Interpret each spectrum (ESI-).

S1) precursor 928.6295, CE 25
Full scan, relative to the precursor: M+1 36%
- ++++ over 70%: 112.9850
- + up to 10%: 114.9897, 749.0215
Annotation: Best ion formula, uncertain: C48H92NNaO12P-. Another ion of the same compound would help confirm this. It comes off at 12.8 min.

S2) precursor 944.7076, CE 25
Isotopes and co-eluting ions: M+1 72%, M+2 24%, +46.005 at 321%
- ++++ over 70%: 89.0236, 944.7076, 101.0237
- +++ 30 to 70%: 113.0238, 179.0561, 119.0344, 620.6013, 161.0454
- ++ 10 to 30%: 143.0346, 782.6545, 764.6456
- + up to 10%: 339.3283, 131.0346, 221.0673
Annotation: Ion formula C52H98NO13-; adduct and structure open. It comes off at 12.8 min.

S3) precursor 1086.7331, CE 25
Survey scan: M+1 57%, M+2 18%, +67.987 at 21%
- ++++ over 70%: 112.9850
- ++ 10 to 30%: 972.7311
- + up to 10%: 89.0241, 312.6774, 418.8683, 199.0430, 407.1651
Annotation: Ion formula C56H105NNaO17-; adduct and structure open. Another ion of the same compound would help confirm this. It comes off at 13.0 min.

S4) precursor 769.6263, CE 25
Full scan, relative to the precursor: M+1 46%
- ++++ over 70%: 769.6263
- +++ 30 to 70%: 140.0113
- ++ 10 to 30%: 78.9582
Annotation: Tentatively the lipid PE-Cer 42:2;O2 (C44H87N2O6P, [M-H]-). This scan alone may not settle the call. Confidence 0.67. It comes off at 12.9 min.
Peak formulas, by exact mass: 140.0113 C2H7NO4P-; 769.6263 C44H86N2O6P- (precursor)

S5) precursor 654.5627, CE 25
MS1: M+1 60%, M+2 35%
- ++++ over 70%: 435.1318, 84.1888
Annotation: Ion formula C40H77ClNO3-; adduct and structure open. Another ion of the same compound would help confirm this. It comes off at 13.0 min.

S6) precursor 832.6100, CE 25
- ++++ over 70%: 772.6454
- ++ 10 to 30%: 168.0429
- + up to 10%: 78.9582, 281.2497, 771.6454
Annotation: Ion formula C45H87NO10P-; adduct and structure open. This scan alone may not settle the call. Some main peaks are unassigned, so the spectrum may be mixed. The spectrum may be mixed. It comes off at 12.7 min.

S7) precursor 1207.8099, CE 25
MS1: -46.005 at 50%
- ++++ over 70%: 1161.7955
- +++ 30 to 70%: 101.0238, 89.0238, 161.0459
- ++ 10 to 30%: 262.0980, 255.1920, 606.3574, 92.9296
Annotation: Best ion formula, uncertain: C62H115N2O20-. It comes off at 12.9 min.

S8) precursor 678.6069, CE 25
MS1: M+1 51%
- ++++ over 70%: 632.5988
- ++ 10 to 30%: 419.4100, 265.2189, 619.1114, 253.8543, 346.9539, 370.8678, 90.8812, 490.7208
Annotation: Ion formula C42H80NO5-; adduct and structure open. It comes off at 13.0 min.

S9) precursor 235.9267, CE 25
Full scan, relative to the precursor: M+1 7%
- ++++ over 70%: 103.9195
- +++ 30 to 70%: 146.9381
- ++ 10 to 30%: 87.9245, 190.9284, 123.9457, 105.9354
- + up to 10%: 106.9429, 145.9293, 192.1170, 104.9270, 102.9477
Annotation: Reads as inorganic or metal-containing ion. Confidence 0.80. It comes off at 13.1 min.

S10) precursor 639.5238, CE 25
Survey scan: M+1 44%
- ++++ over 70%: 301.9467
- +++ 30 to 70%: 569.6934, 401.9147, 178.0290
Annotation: Reads as inorganic or metal-containing ion. Confidence 0.65. It comes off at 12.9 min.

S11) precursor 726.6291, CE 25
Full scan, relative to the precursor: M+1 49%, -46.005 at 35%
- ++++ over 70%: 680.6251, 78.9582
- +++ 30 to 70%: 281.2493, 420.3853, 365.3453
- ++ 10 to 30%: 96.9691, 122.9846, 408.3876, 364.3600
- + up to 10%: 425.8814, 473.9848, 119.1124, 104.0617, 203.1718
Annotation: Ion formula C43H84NO7-; adduct and structure open. It comes off at 12.8 min.

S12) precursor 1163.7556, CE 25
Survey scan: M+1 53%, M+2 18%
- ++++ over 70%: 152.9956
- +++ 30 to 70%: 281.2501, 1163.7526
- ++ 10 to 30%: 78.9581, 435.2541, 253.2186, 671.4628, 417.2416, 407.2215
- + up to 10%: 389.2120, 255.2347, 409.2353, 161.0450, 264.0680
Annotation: Best ion formula, uncertain: C61H113O16P2-. Confidence 0.53. It comes off at 13.0 min.
Chance of each structure for C61H114O16P2 [M-H]-: CCCCCCC=CCCCCCCCC(=O)OCC(COP(=O)(O)OCC(O)COP(=O)(O)OCC(O)COC(=O)CCCCCCCC=CCCCCCCCC)OC(=O)CCCCCCCC=CCCCCCCCC 0.08; CCCCCCC=CCCCCCCCC(=O)OC(COC(=O)CCCCCCCC=CCCCCCCCC)COP(=O)(O)OCC(O)COP(=O)(O)OCC(O)COC(=O)CCCCCCCC=CCCCCCCCC 0.06; not listed 0.86
Peak formulas, by exact mass: 152.9956 C3H6O5P-; 253.2186 C16H29O2-; 255.2347 C16H31O2-; 281.2501 C18H33O2-; 389.2120 C19H34O6P-; 407.2215 C19H36O7P-; 417.2416 C21H38O6P-; 435.2541 C21H40O7P-; 671.4628 C33H67O13-; 1163.7526 C61H113O16P2- (precursor)

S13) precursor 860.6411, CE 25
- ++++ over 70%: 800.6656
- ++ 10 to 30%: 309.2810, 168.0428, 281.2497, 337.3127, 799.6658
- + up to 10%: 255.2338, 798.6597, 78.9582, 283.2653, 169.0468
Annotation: Best ion formula, uncertain: C47H91NO10P-. The spectrum may be mixed. It comes off at 12.7 min.

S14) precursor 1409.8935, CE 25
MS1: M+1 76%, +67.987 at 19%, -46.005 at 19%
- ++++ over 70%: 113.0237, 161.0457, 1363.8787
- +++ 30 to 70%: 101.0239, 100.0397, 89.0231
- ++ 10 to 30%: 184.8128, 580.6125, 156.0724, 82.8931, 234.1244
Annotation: Best ion formula, uncertain: C71H129N2O25-. It comes off at 13.1 min.

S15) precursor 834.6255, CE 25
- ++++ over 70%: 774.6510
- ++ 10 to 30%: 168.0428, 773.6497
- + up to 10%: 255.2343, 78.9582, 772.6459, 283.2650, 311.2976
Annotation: Best ion formula, uncertain: C45H89NO10P-. The spectrum may be mixed. It comes off at 12.8 min.

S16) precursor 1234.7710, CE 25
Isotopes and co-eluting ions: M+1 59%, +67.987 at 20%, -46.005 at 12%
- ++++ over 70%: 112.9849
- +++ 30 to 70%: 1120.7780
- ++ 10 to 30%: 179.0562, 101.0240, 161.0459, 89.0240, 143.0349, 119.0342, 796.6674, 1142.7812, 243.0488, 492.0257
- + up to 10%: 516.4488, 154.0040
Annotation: Ion formula C61H113NNaO22-; adduct and structure open. Another ion of the same compound would help confirm this. Confidence 0.92. It comes off at 12.9 min.
Peak formulas, by exact mass: 89.0240 C3H5O3-; 101.0240 C4H5O3-; 143.0349 C6H7O4-; 161.0459 C6H9O5-; 179.0562 C6H11O6-; 243.0488 C8H12NaO7-; 796.6674 C45H91NNaO8-; 1120.7780 C59H110NO18- (loss of C2H3NaO4)

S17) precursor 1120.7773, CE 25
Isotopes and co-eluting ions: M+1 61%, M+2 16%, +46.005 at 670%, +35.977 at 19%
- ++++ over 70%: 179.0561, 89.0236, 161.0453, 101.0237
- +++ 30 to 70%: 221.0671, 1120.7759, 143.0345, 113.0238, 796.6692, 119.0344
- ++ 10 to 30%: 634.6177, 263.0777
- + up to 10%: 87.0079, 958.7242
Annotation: [M-H]- of C59H111NO18; a weak lead is CCCCCCCCCCCCCCC=CC(O)C(COC1OC(COC2OC(CO)C(OC3OC(CO)C(O)C(O)C3O)C(O)C2O)C(O)C(O)C1O)NC(=O)CCCCCCCCCCCCCCCCCCCCC or something close to it. Confidence 0.53. It comes off at 13.0 min.
Chance of each structure for C59H111NO18 [M-H]-: CCCCCCCCCCCCCCC=CC(O)C(COC1OC(COC2OC(CO)C(OC3OC(CO)C(O)C(O)C3O)C(O)C2O)C(O)C(O)C1O)NC(=O)CCCCCCCCCCCCCCCCCCCCC 0.10; CCCCCCCCCCCCCC=CC(O)C(COC1OC(CO)C(OC2OC(CO)C(OC3OC(CO)C(O)C(O)C3O)C(O)C2O)C(O)C1O)NC(=O)CCCCCCCCCCCCCCCCCCCCCC 0.08; CCCCCCCCCCCCCCCCCCCCCC(=O)NC(COC1OC(COC2OC(COC3OC(CO)C(O)C(O)C3O)C(O)C(O)C2O)C(O)C(O)C1O)C(O)C=CCCCCCCCCCCCC(C)C 0.07; CCCCCCCCCCCCCC=CC(O)C(COC1OC(COC2OC(COC3OC(CO)C(O)C(O)C3O)C(O)C(O)C2O)C(O)C(O)C1O)NC(=O)CCCCCCCCCCCCCCCCCCCCCC (in silico) 0.04; not listed 0.71
Peak formulas, by exact mass: 113.0238 C5H5O3-; 143.0345 C6H7O4-; 161.0453 C6H9O5-; 179.0561 C6H11O6-; 221.0671 C8H13O7-; 263.0777 C10H15O8-; 634.6177 C41H80NO3-; 796.6692 C47H90NO8-; 958.7242 C53H100NO13- (loss of C6H10O5); 1120.7759 C59H110NO18- (precursor)

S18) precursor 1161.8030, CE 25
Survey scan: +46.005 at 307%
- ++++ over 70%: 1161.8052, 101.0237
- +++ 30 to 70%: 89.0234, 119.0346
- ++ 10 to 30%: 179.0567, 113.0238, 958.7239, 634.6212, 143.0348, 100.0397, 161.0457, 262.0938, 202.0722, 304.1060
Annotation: Best ion formula, uncertain: C61H113N2O18-. Another ion of the same compound would help confirm this. Confidence 0.73. It comes off at 12.9 min.
Peak formulas, by exact mass: 100.0397 C4H6NO2-; 113.0238 C5H5O3-; 119.0346 C4H7O4-; 143.0348 C6H7O4-; 161.0457 C6H9O5-; 179.0567 C6H11O6-; 202.0722 C8H12NO5-; 262.0938 C10H16NO7-; 958.7239 C53H100NO13-; 1161.8052 C61H113N2O18- (precursor)

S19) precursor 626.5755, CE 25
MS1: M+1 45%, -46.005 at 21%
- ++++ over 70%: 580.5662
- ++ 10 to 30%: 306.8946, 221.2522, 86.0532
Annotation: Ion formula C38H76NO5-; adduct and structure open. This scan alone may not settle the call. It comes off at 12.9 min.

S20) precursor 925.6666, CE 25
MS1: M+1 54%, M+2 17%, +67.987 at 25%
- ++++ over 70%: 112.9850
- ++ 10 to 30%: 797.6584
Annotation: Ion formula C49H95N2NaO10P-; adduct and structure open. Another ion of the same compound would help confirm this. It comes off at 12.9 min.

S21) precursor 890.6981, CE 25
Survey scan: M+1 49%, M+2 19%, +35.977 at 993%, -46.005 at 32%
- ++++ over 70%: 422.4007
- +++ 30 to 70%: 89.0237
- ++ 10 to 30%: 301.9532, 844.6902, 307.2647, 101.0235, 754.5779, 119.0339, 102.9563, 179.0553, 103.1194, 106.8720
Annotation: Ion formula C49H96NO12-; adduct and structure open. It comes off at 12.9 min.

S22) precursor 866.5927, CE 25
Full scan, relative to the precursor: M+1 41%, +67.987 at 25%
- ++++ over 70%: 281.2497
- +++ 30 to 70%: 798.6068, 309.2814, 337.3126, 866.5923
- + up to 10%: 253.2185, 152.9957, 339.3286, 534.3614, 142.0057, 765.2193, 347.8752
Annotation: Tentatively the lipid PE 40:2 (C45H86NO8P, [M-H+HCOONa]-). Another ion of the same compound would help confirm this. Confidence 0.56. It comes off at 13.0 min.
Peak formulas, by exact mass: 253.2185 C16H29O2-; 281.2497 C18H33O2-; 309.2814 C20H37O2-; 337.3126 C22H41O2-; 339.3286 C22H43O2-; 798.6068 C45H85NO8P- (loss of CHNaO2); 866.5923 C46H86NNaO10P- (precursor)

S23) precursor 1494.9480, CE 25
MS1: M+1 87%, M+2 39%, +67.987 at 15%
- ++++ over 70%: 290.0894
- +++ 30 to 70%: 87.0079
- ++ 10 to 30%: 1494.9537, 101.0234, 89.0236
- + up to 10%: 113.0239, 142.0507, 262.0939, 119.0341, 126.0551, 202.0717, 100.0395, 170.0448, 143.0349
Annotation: [M-H]- of C75H137N3O26; a weak lead is GM2 d20:1/24:0, CCCCCCCCCCCCCCCC=CC(O)C(COC1OC(CO)C(OC2OC(CO)C(OC3OC(CO)C(O)C(O)C3NC(C)=O)C(OC3(C(=O)O)CC(O)C(NC(C)=O)C(C(O)C(O)CO)O3)C2O)C(O)C1O)NC(=O)CCCCCCCCCCCCCCCCCCCCCCC or something close to it. Confidence 0.51. It comes off at 13.0 min.
Chance of each structure for C75H137N3O26 [M-H]-: GM2 d18:1/26:0, CCCCCCCCCCCCCC=CC(O)C(COC1OC(CO)C(OC2OC(CO)C(OC3OC(CO)C(O)C(O)C3NC(C)=O)C(OC3(C(=O)O)CC(O)C(NC(C)=O)C(C(O)C(O)CO)O3)C2O)C(O)C1O)NC(=O)CCCCCCCCCCCCCCCCCCCCCCCCC 0.30; GM2 d20:1/24:0, CCCCCCCCCCCCCCCC=CC(O)C(COC1OC(CO)C(OC2OC(CO)C(OC3OC(CO)C(O)C(O)C3NC(C)=O)C(OC3(C(=O)O)CC(O)C(NC(C)=O)C(C(O)C(O)CO)O3)C2O)C(O)C1O)NC(=O)CCCCCCCCCCCCCCCCCCCCCCC 0.14; not listed 0.56
Peak formulas, by exact mass: 113.0239 C5H5O3-; 142.0507 C6H8NO3-; 143.0349 C6H7O4-; 262.0939 C10H16NO7-; 290.0894 C11H16NO8-; 1494.9537 C75H136N3O26- (precursor)

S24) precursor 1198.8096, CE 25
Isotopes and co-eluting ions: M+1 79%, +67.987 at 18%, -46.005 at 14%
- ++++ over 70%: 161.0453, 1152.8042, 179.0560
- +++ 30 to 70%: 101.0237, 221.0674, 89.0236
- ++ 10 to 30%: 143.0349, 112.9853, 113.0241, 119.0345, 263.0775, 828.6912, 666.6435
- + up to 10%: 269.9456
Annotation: Best ion formula, uncertain: C61H116NO21-. Confidence 0.67. It comes off at 13.0 min.
Peak formulas, by exact mass: 113.0241 C5H5O3-; 119.0345 C4H7O4-; 143.0349 C6H7O4-; 161.0453 C6H9O5-; 179.0560 C6H11O6-; 221.0674 C8H13O7-; 263.0775 C10H15O8-; 1152.8042 C60H114NO19- (loss of CH2O2)

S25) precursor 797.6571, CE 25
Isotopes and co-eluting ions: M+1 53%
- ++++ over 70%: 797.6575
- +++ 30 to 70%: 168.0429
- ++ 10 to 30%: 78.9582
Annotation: Ion C46H90N2O6P-, likely [M-H]- of C46H91N2O6P; structure open. Confidence 0.88. It comes off at 12.7 min.
Peak formulas, by exact mass: 168.0429 C4H11NO4P-; 797.6575 C46H90N2O6P- (precursor)

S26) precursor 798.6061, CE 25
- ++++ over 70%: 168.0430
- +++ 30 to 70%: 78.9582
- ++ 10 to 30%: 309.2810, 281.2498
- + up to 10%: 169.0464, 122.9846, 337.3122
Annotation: Ion C45H85NO8P-, likely [M-H]- of C45H86NO8P; structure open. Class: Glycerophospholipids. This scan alone may not settle the call. Confidence 0.92. The spectrum may be mixed. It comes off at 13.0 min.
Peak formulas, by exact mass: 168.0430 C4H11NO4P-; 281.2498 C18H33O2-; 309.2810 C20H37O2-; 337.3122 C22H41O2-

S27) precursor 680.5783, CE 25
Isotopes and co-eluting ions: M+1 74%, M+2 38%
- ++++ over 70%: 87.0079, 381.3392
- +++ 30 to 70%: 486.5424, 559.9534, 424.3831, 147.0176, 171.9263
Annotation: Ion formula C42H79ClNO3-; adduct and structure open. Another ion of the same compound would help confirm this. It comes off at 13.1 min.

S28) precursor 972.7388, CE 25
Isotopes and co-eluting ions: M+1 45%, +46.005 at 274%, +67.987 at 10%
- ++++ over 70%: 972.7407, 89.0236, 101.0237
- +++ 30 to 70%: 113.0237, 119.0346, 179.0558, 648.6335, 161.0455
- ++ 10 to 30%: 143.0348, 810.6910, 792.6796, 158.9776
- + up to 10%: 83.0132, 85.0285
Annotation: Ion formula C54H102NO13-; adduct and structure open. It comes off at 13.1 min.

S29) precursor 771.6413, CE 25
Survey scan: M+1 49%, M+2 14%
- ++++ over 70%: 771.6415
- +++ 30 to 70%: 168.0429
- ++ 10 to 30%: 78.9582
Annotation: Likely the lipid SM 39:1;O2 (C44H89N2O6P, [M-H]-). Confidence 0.72. It comes off at 12.8 min.
Peak formulas, by exact mass: 168.0429 C4H11NO4P-; 771.6415 C44H88N2O6P- (precursor)

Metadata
Organism or sample type: Homo sapiens
MS platform: ABI Sciex 6600 TripleTOF
Study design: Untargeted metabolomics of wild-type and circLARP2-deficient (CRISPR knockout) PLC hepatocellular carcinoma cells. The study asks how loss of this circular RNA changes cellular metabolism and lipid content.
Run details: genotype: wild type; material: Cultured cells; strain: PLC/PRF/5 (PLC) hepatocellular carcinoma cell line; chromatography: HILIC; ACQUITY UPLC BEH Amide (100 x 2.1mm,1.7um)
Project: A Mammalian Conserved Circular RNA CircLARP2 Regulates Hepatocellular Carcinoma Metastasis and Lipid Metabolism (Part 1)
Repository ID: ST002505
